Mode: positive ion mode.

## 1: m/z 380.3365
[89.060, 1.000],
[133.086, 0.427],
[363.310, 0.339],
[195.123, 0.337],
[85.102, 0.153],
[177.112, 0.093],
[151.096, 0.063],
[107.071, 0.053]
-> Likely 3,6,9,12-Tetraoxatetracosan-1-ol, CCCCCCCCCCCCOCCOCCOCCOCCO or a close isomer (C20H42O5, [M+NH4]+). Class: Organooxygen compounds. Confidence 0.83. tR 10.9 min.
Fragment ions: 85.102 C6H13+; 107.071 C4H11O3+; 151.096 C6H15O4+; 195.123 C8H19O5+
Ranked candidates for C20H42O5 [M+NH4]+: 3,6,9,12-Tetraoxatetracosan-1-ol, CCCCCCCCCCCCOCCOCCOCCOCCO 0.83; 2-[2-[2-[2-(3-methylundecoxy)ethoxy]ethoxy]ethoxy]ethanol, CCCCCCCCC(C)CCOCCOCCOCCOCCO 0.06; not listed 0.11

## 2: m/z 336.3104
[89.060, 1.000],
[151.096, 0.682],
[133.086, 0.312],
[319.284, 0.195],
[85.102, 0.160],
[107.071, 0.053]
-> Likely Triethylene Glycol Monododecyl Ether, CCCCCCCCCCCCOCCOCCOCCO or a close isomer (C18H38O4, [M+NH4]+). Class: Organooxygen compounds. Confidence 0.72. tR 10.9 min.
Fragment ions: 85.102 C6H13+; 107.071 C4H11O3+; 151.096 C6H15O4+
Ranked candidates for C18H38O4 [M+NH4]+: Triethylene Glycol Monododecyl Ether, CCCCCCCCCCCCOCCOCCOCCO 0.72; 2-[2-[2-(10-methylundecoxy)ethoxy]ethoxy]ethanol, CC(C)CCCCCCCCCOCCOCCOCCO 0.06; 2-[2-[2-(3-methylundecoxy)ethoxy]ethoxy]ethanol, CCCCCCCCC(C)CCOCCOCCOCCO 0.05; 2-[2-[2-(9-methylundecoxy)ethoxy]ethoxy]ethanol, CCC(C)CCCCCCCCOCCOCCOCCO 0.04; 2-[2-[2-(5-methylundecoxy)ethoxy]ethoxy]ethanol, CCCCCCC(C)CCCCOCCOCCOCCO 0.03; not listed 0.10

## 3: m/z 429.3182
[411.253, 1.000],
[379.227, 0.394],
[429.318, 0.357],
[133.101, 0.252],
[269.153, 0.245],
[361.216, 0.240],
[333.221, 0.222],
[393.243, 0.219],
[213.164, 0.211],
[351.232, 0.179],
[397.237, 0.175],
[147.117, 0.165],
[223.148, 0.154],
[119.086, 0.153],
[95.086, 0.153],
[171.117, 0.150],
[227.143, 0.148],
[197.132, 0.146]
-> Ion formula probably C22H46NaO6+. This ion alone may not settle the call. tR 10.9 min.

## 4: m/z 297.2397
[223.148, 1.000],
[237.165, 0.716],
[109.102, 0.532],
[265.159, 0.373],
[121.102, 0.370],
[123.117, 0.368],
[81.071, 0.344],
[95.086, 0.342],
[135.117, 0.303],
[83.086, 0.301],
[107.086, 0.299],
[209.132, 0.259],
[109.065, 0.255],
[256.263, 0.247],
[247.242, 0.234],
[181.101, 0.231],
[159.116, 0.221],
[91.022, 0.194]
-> Low-mass fragments fit 95.086 C7H11+. tR 10.9 min.

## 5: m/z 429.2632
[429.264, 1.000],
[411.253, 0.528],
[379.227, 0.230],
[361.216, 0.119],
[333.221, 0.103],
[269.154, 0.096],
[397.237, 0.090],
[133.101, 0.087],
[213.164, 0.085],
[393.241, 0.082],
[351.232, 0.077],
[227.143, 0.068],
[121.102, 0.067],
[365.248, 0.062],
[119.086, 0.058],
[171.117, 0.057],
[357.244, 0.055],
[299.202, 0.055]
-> The ion is C26H37O5+. Confidence 0.99. tR 10.9 min.
Fragment ions: 119.086 C9H11+; 121.102 C9H13+; 133.101 C10H13+; 171.117 C13H15+; 213.164 C16H21+; 227.143 C16H19O+; 269.154 C18H21O2+; 299.202 C20H27O2+; 351.232 C24H31O2+; 357.244 C23H33O3+; 365.248 C25H33O2+; 379.227 C25H31O3+; 397.237 C25H33O4+; 429.264 C26H37O5+ (precursor)

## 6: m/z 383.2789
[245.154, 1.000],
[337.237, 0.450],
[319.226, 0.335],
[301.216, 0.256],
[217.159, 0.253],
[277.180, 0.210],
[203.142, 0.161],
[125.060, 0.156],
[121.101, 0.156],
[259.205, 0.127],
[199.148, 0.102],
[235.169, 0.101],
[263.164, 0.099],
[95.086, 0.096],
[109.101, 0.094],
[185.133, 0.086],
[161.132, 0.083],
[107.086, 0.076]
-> C22H39O5+; most likely C22H38O5 as [M+H]+. No structure assigned. tR 11.0 min.

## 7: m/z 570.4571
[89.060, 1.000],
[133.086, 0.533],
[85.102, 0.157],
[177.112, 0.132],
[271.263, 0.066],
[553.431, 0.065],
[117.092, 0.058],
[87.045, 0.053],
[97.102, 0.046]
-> C29H64NO9+; most likely C29H60O9 as [M+NH4]+. No structure assigned. Class: Organooxygen compounds. Confidence 0.97. tR 11.0 min.
Fragment ions: 85.102 C6H13+; 87.045 C4H7O2+; 89.060 C4H9O2+; 97.102 C7H13+; 117.092 C6H13O2+; 133.086 C6H13O3+; 177.112 C8H17O4+; 271.263 C17H35O2+; 553.431 C29H61O9+
Ranked candidates for C29H60O9 [M+NH4]+: CCCCCCCCCCCCCOCCOCCOCCOCCOCCOCCOCCOCCO 0.24; CCCCCCCCCCCCOCCOCCOCCOCCOCCOCCOCCOCCOC 0.04; CC(C)CCCCCCCCCCOCCOCCOCCOCCOCCOCCOCCOCCO 0.03; not listed 0.69

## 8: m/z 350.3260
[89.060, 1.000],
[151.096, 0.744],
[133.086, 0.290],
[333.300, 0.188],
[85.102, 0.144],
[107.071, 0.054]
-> [M+NH4]+ of C19H40O4; a weak lead is 2-[2-(2-tridecoxyethoxy)ethoxy]ethanol, CCCCCCCCCCCCCOCCOCCOCCO or something close to it. Class: Organooxygen compounds. Confidence 0.58. tR 11.1 min.
Fragment ions: 85.102 C6H13+; 107.071 C4H11O3+; 151.096 C6H15O4+; 333.300 C19H41O4+
Ranked candidates for C19H40O4 [M+NH4]+: 2-[2-(2-tridecoxyethoxy)ethoxy]ethanol, CCCCCCCCCCCCCOCCOCCOCCO 0.58; not listed 0.42

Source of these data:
Source given for the study: environmental samples
Instrument: Q Exactive
Sample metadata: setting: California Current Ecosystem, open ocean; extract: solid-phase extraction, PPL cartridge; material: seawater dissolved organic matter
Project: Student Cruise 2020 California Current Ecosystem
